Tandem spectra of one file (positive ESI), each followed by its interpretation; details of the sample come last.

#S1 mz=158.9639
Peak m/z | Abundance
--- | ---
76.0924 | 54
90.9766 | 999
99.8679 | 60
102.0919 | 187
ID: Reads as inorganic or metal-containing ion. Estimated probability 0.65. Retention time: 11.4 min.

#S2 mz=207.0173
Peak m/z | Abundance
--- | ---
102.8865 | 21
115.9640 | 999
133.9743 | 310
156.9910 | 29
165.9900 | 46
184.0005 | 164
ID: Reads as inorganic or metal-containing ion. Estimated probability 0.80. Retention time: 11.5 min.

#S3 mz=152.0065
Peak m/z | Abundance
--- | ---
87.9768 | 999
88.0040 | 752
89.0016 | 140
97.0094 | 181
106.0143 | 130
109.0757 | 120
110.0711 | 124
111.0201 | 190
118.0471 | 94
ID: Not annotated. Retention time: 11.6 min.

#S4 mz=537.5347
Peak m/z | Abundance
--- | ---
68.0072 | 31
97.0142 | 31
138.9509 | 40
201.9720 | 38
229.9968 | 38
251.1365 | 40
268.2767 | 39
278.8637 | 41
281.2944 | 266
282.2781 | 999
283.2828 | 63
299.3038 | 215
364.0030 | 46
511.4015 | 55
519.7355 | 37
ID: Likely formula C34H68N2O2 ([M+H]+, ion C34H69N2O2+). A better scan would help confirm this. Estimated probability 0.78. Retention time: 11.7 min.
Chance of each structure for C34H68N2O2 [M+H]+: N-[2-(hexadecanoylamino)ethyl]hexadecanamide, CCCCCCCCCCCCCCCC(=O)NCCNC(=O)CCCCCCCCCCCCCCC (30%) | 2-hexyl-N-[2-(2-hexyldecanoylamino)ethyl]decanamide, CCCCCCCCC(CCCCCC)C(=O)NCCNC(=O)C(CCCCCC)CCCCCCCC (16%) | 2-pentyl-N-[2-(2-pentylundecanoylamino)ethyl]undecanamide, CCCCCCCCCC(CCCCC)C(=O)NCCNC(=O)C(CCCCC)CCCCCCCCC (4%) | other (50%)
Peaks: 281.2944 = C18H37N2+ | 282.2781 = C18H36NO+

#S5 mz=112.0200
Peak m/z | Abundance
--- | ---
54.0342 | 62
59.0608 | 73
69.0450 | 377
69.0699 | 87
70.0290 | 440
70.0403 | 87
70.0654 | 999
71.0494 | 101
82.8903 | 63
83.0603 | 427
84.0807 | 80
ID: Fragments with one fitting formula: 54.0342 C3H4N+. Retention time: 11.7 min.

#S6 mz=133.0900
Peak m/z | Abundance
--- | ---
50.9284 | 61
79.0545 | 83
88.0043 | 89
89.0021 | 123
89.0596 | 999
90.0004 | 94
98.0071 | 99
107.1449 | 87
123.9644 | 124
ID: Fragments with one fitting formula: 79.0545 C6H7+. Retention time: 11.7 min.

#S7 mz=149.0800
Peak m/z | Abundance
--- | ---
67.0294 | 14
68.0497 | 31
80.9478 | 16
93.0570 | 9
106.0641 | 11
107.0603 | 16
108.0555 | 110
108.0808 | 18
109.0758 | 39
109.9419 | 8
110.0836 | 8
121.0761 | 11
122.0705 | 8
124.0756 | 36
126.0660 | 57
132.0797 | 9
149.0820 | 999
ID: Fragments with one fitting formula: 122.0705 C6H8N3+, 68.0497 C4H6N+, 67.0294 C3H3N2+. Retention time: 11.7 min.

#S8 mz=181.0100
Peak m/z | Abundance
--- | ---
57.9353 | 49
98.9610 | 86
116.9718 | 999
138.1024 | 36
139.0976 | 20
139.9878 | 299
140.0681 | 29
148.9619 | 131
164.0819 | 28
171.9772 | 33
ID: Reads as inorganic or metal-containing ion. Estimated probability 0.80. Retention time: 11.7 min.

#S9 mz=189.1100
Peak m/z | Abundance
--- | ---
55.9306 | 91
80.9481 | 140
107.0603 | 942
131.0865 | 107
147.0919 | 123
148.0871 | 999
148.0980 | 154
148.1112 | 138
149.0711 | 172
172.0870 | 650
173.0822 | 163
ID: Fragments with one fitting formula: 107.0603 C6H7N2+. Retention time: 11.7 min.

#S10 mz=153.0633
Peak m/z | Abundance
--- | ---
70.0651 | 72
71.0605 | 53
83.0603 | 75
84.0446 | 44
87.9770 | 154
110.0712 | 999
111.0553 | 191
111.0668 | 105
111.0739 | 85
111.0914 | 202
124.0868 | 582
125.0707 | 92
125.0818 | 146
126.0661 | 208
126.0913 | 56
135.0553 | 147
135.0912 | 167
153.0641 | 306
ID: Fragments with one fitting formula: 111.0553 C5H7N2O+, 83.0603 C4H7N2+, 71.0605 C3H7N2+, 70.0651 C4H8N+. Retention time: 11.7 min.

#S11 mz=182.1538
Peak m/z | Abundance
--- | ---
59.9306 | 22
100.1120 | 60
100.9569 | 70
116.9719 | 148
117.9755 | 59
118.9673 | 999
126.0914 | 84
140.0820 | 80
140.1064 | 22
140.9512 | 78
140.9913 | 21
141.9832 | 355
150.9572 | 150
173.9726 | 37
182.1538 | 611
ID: Reads as inorganic or metal-containing ion. Estimated probability 0.80. Retention time: 11.7 min.

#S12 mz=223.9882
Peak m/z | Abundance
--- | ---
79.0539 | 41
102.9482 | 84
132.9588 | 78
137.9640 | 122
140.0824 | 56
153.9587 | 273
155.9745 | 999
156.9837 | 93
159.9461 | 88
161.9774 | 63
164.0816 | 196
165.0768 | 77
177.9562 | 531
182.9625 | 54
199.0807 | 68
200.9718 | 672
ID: Reads as inorganic or metal-containing ion. Estimated probability 0.80. Retention time: 11.7 min.

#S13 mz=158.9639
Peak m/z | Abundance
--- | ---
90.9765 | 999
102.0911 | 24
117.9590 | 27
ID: Reads as inorganic or metal-containing ion. Estimated probability 0.80. Retention time: 11.8 min.

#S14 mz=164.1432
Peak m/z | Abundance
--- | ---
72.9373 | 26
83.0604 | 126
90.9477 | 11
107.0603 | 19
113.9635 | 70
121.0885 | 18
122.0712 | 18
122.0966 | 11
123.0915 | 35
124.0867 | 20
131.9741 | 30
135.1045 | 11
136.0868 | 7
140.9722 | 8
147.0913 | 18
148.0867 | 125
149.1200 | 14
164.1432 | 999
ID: Tentative composition C11H18N+. Retention time: 11.8 min.

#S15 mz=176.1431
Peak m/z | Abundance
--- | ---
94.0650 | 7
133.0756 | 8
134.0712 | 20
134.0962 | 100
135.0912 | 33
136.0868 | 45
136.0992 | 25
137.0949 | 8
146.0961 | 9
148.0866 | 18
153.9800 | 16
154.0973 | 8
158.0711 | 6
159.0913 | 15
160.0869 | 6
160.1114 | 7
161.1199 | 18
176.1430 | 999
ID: Composition C12H18N+; not identified further. A better scan would help confirm this. Retention time: 11.8 min.

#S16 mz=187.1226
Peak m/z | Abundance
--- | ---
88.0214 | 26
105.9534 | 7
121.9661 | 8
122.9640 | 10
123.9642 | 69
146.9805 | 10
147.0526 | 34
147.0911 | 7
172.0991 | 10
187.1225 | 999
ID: Tentative composition C12H15N2+. This ion alone may not settle the call. Retention time: 11.8 min.

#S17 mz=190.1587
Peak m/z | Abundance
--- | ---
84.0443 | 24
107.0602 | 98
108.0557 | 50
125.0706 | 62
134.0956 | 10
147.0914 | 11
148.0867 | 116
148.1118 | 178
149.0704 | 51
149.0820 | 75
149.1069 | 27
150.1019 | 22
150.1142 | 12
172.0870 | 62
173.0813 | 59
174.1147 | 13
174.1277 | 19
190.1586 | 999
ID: Composition C13H20N+; not identified further. A better scan would help confirm this. Retention time: 11.8 min.

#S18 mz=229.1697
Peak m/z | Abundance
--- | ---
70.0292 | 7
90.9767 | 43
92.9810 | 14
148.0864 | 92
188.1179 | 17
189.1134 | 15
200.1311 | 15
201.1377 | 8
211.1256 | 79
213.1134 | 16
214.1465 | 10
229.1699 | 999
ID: Unknown. Retention time: 11.8 min.

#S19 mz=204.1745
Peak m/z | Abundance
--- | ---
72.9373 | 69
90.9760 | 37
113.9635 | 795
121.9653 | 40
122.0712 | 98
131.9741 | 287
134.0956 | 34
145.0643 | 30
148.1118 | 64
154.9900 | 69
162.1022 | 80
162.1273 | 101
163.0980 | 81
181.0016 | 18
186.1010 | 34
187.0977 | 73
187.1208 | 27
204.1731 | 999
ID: Tentative composition C14H22N+. A better scan would help confirm this. Retention time: 11.8 min.

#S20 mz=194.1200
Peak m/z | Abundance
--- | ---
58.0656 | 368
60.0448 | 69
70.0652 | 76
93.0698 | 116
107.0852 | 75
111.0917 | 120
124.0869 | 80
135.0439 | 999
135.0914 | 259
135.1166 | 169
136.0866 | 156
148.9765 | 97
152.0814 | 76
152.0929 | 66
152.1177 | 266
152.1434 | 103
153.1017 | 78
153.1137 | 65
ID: Fragments with one fitting formula: 60.0448 C2H6NO+, 58.0656 C3H8N+. Retention time: 11.8 min.

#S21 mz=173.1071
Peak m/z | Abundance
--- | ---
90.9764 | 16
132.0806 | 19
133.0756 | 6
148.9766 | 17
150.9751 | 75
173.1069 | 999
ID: Tentative composition C11H13N2+. Retention time: 11.8 min.

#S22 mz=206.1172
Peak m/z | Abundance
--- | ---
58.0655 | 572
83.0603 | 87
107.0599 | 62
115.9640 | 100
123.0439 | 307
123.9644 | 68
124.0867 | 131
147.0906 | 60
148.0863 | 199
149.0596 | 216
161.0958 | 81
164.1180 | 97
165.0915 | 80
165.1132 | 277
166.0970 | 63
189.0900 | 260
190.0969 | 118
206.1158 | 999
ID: Losses from the precursor: NH3 to 189.0900, CH3NO to 161.0958. Fragments with one fitting formula: 166.0970 C8H12N3O+, 165.1132 C8H13N4+, 165.0915 C10H13O2+, 164.1180 C9H14N3+, 148.0863 C8H10N3+, 123.0439 C7H7O2+, 83.0603 C4H7N2+, 58.0655 C3H8N+. Retention time: 11.8 min.

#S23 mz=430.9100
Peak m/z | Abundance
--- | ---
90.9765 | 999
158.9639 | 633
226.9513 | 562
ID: Reads as inorganic or metal-containing ion. Estimated probability 0.80. Retention time: 11.8 min.

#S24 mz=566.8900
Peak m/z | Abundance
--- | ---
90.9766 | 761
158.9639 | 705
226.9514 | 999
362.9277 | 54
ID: Reads as inorganic or metal-containing ion. Estimated probability 0.80. Retention time: 11.8 min.

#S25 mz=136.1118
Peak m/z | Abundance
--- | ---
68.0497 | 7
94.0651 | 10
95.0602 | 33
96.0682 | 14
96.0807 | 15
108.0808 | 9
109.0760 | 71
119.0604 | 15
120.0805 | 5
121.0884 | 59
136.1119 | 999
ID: Composition C9H14N+; not identified further. Retention time: 11.8 min.

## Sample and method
Sample origin: Rattus
Acquired on: Q Exactive
Preparation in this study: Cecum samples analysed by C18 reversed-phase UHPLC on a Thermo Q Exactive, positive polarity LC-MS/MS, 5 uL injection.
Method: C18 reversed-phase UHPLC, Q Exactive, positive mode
Material: cecum
Dataset: SEED - Rat Cecum
